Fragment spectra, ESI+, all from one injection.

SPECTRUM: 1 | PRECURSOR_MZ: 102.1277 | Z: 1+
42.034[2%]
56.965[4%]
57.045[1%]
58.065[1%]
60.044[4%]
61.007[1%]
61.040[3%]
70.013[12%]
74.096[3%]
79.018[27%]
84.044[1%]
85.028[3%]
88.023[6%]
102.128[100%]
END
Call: Ion formula C6H16N+; adduct and structure open. A better scan would help confirm this. Eluted at 0.1 min. CE 35.

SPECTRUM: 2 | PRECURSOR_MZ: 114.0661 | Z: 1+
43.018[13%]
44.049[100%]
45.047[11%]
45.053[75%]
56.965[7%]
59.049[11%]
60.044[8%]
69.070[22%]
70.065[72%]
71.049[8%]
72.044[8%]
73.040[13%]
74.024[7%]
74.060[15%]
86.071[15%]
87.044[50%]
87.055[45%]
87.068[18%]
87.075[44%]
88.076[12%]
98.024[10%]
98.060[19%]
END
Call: C4H8N3O+; most likely C4H7N3O as [M+H]+. No structure assigned. Eluted at 0.1 min. CE 35.

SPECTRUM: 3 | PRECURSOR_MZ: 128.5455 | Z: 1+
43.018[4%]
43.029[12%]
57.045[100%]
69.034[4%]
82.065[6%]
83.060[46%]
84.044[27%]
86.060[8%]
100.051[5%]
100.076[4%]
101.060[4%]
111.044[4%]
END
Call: Unknown. Eluted at 0.1 min. CE 35.

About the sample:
Instrument: Thermo Orbitrap Exploris 480
Study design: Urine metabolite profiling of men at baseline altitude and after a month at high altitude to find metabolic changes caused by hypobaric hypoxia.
Run type: pooled QC
Run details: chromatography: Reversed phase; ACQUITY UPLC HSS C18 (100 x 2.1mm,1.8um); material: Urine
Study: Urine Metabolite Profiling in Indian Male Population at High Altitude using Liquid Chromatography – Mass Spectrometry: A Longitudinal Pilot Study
